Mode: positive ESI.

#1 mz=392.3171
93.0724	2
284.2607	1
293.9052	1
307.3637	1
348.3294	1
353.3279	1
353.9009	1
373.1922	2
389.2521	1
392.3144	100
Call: Composition C22H43NNaO3+; not identified further. Another ion of the same compound would help confirm this. Elutes at 6.8 min.

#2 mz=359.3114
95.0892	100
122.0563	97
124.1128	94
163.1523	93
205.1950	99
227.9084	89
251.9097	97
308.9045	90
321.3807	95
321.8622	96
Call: Low-mass fragments fit 124.1128 C8H14N+. Elutes at 6.8 min.

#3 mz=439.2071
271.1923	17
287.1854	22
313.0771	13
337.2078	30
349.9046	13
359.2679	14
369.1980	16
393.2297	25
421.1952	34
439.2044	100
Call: Losses from the precursor: H2O to 421.1952. Elutes at 6.9 min.

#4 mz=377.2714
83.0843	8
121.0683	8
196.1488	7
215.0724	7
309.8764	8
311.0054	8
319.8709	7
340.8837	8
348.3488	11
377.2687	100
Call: Best ion formula, uncertain: C21H38NaO4+. Another ion of the same compound would help confirm this. Elutes at 6.9 min.

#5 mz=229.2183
84.9763	8
85.1006	8	C6H13+
89.0594	23
103.0763	11	C5H11O2+
117.0927	13	C6H13O2+
135.1045	10
149.1318	11	C11H17+ (loss of C3H12O2)
159.9663	8
210.1222	11
229.2160	100	C14H29O2+ precursor
Call: Ion C14H29O2+, likely [M+H]+ of C14H28O2; structure open. Elutes at 7.0 min.
Ranked candidates for C14H28O2 [M+H]+: Ethyl dodecanoate, CCCCCCCCCCCC(=O)OCC (32%); Dodecyl acetate, CCCCCCCCCCCCOC(C)=O (4%); not listed (64%)

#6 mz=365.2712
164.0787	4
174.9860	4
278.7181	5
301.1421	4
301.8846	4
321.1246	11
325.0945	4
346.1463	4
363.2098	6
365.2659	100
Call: Best ion formula, uncertain: C20H38NaO4+. Another ion of the same compound would help confirm this. Elutes at 7.0 min.

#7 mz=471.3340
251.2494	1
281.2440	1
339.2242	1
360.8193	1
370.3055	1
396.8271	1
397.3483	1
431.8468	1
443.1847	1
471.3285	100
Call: Best ion formula, uncertain: C24H48NaO7+. Another ion of the same compound would help confirm this. Elutes at 7.0 min.

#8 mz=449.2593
256.2332	9
369.2974	100	C20H42NaO4+ (loss of SO3)
370.2391	9
370.3028	37
392.8235	13
410.8265	11
425.7376	9
432.9200	13
447.2125	11
449.2586	26	C20H42NaO7S+ precursor
Call: Likely 2-[2-(2-tetradecoxyethoxy)ethoxy]ethyl hydrogen sulfate, CCCCCCCCCCCCCCOCCOCCOCCOS(=O)(=O)O or a close isomer (C20H42O7S, [M+Na]+). Class: Organic sulfuric acids and derivatives. This scan alone may not settle the call. Elutes at 7.0 min.
Ranked candidates for C20H42O7S [M+Na]+: 2-[2-(2-tetradecoxyethoxy)ethoxy]ethyl hydrogen sulfate, CCCCCCCCCCCCCCOCCOCCOCCOS(=O)(=O)O (71%); not listed (29%)

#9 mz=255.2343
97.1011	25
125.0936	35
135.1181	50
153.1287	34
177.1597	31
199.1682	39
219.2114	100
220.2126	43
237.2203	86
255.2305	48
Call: Ranked ion formulas (unconfirmed): C16H31O2+ (score 0.71, explains 51%). If C16H31O2+: fragment formulas: 237.2203 C16H29O+, 219.2114 C16H27+, 199.1682 C12H23O2+, 153.1287 C10H17O+, 135.1181 C10H15+, 97.1011 C7H13+. Losses from the precursor: 2 H2O to 219.2114. Elutes at 7.2 min.

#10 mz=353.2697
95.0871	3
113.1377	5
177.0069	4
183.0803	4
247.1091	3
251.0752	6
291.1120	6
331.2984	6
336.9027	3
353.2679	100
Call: Best ion formula, uncertain: C19H38NaO4+. Another ion of the same compound would help confirm this. Elutes at 7.2 min.

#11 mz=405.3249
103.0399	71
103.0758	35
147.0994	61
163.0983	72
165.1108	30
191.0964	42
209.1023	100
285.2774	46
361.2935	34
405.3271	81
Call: Ranked ion formulas (unconfirmed): C22H45O6+ (score 0.19, explains 51%). Elutes at 7.3 min.

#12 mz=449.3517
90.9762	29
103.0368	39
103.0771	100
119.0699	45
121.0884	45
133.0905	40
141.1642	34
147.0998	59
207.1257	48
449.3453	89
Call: Low-mass fragments fit 141.1642 C10H21+, 119.0699 C5H11O3+, 103.0771 C5H11O2+. Elutes at 7.3 min.

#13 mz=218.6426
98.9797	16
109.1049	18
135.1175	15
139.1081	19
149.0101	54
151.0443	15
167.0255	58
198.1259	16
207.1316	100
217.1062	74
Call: No annotation. Elutes at 7.3 min.

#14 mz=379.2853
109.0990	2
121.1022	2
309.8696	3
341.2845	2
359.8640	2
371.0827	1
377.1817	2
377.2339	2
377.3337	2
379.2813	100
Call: Composition C21H40NaO4+; not identified further. Another ion of the same compound would help confirm this. Elutes at 7.4 min.

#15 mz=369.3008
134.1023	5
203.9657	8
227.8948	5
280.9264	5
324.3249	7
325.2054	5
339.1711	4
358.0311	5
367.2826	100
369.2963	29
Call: Best ion formula, uncertain: C22H41O4+. This scan alone may not settle the call. Elutes at 7.4 min.

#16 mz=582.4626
97.1020	9	C7H13+
283.2637	100	C18H35O2+
284.2688	13
285.2744	7
462.2610	6
565.4252	22	C30H61O9+ (loss of NH3)
565.4694	9
566.4260	11
580.7368	6
582.4553	45	C30H64NO9+ precursor
Call: Tentatively CCCCCCCCCCCCCCCC(=O)OCCOCCOCCOCCOCCOCCOCCO or a related isomer (C30H60O9, [M+NH4]+). Class: Fatty Acyls. This scan alone may not settle the call. Elutes at 7.6 min.
Ranked candidates for C30H60O9 [M+NH4]+: CCCCCCCCCCCCCCCC(=O)OCCOCCOCCOCCOCCOCCOCCO (68%); not listed (32%)

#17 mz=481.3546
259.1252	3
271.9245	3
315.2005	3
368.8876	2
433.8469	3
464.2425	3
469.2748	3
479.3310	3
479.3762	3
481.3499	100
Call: Best ion formula, uncertain: C26H50NaO6+. Another ion of the same compound would help confirm this. Elutes at 7.7 min.

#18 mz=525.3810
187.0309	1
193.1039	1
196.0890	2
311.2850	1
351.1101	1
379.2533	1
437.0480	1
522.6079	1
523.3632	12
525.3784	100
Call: Composition C28H54NaO7+; not identified further. This scan alone may not settle the call. Elutes at 7.8 min.

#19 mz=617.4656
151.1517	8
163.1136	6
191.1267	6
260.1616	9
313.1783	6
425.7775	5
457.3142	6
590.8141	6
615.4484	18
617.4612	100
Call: Best ion formula, uncertain: C32H66NaO9+. Another ion of the same compound would help confirm this. Elutes at 7.9 min.

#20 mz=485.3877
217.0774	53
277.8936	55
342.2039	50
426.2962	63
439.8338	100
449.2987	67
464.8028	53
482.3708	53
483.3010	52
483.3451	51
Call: Best ion formula, uncertain: C26H54NaO6+. Another ion of the same compound would help confirm this. Elutes at 8.0 min.

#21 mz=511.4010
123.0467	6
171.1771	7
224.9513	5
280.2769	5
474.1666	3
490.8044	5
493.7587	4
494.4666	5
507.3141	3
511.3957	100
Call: Best ion formula, uncertain: C28H56NaO6+. Another ion of the same compound would help confirm this. Elutes at 8.1 min.

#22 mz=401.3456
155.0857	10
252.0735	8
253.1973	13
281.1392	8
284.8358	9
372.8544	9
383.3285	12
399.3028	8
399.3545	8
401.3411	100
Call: Best ion formula, uncertain: C27H45O2+. This scan alone may not settle the call. Elutes at 8.1 min.

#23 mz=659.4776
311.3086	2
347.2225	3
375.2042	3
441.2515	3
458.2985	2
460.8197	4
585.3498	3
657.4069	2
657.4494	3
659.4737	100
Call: Best ion formula, uncertain: C34H68NaO10+. Another ion of the same compound would help confirm this. Elutes at 8.1 min.

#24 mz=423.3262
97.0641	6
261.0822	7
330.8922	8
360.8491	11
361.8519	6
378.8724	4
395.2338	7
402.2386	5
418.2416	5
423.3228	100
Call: Best ion formula, uncertain: C27H44NaO2+. Another ion of the same compound would help confirm this. Elutes at 8.1 min.

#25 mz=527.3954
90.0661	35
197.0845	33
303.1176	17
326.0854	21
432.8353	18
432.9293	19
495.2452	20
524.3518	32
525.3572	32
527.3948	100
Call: Best ion formula, uncertain: C28H56NaO7+. Another ion of the same compound would help confirm this. Some main peaks are unassigned, so the spectrum may be mixed. Elutes at 8.2 min.

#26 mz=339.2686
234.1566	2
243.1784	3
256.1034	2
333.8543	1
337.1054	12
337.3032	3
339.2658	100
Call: Best ion formula, uncertain: C22H36NaO+. Another ion of the same compound would help confirm this. Elutes at 8.3 min.

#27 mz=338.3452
100.0765	3	C5H10NO+
112.1123	3	C7H14N+
139.1109	5	C9H15O+
163.1487	3	C12H19+
191.1887	3
198.1835	4	C12H24NO+
240.2343	5	C15H30NO+ (loss of C7H14)
303.3162	3
321.3188	21	C22H41O+ (loss of NH3)
338.3416	100	C22H44NO+ precursor
Call: Ion C22H44NO+, likely [M+H]+ of C22H43NO; structure open. This scan alone may not settle the call. Elutes at 8.4 min.

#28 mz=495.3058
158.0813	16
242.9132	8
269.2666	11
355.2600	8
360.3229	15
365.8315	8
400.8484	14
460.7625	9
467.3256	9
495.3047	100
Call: Composition C29H45NaO3P+; not identified further. Another ion of the same compound would help confirm this. Elutes at 8.4 min.

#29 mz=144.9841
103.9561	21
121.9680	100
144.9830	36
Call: Composition C5H2N2NaS+; not identified further. This scan alone may not settle the call. Some main peaks are unassigned, so the spectrum may be mixed. Elutes at 8.5 min.

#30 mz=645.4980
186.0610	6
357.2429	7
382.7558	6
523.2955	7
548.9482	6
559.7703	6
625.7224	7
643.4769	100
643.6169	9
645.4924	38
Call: Best ion formula, uncertain: C34H70NaO9+. Another ion of the same compound would help confirm this. Elutes at 8.5 min.

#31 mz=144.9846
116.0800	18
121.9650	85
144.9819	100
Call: Composition C5H2N2NaS+; not identified further. This scan alone may not settle the call. Some main peaks are unassigned, so the spectrum may be mixed. Elutes at 8.6 min.

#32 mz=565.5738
257.2508	9	C16H33O2+
281.2983	13	C18H37N2+
282.2794	52	C18H36NO+
283.2862	46
299.3009	20
309.3292	19	C20H41N2+
310.3094	100	C20H40NO+
311.3093	26	C19H39N2O+
327.3423	17
563.3773	16
Call: Likely N-[2-(hexadecanoylamino)ethyl]octadecanamide, CCCCCCCCCCCCCCCCCC(=O)NCCNC(=O)CCCCCCCCCCCCCCC or a close isomer (C36H72N2O2, [M+H]+). Class: Fatty Acyls. This scan alone may not settle the call. Elutes at 8.7 min.
Ranked candidates for C36H72N2O2 [M+H]+: N-[2-(hexadecanoylamino)ethyl]octadecanamide, CCCCCCCCCCCCCCCCCC(=O)NCCNC(=O)CCCCCCCCCCCCCCC (71%); not listed (29%)

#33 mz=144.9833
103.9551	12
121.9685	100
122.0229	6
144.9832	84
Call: Likely inorganic or metal-containing ion. Elutes at 8.7 min.

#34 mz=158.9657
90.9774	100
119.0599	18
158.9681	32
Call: Reads as salt cluster ion (C2H2O4Na3+). This scan alone may not settle the call. Elutes at 8.9 min.

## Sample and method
Organism: Homo sapiens
Acquired on: maXis
Extract: ethanol-water 1:1
Material: facial skin swab
Clinical group: healthy
Method: C18 reverse phase, ESI positive, maXis
Data set: Shiseido skin samples
MassIVE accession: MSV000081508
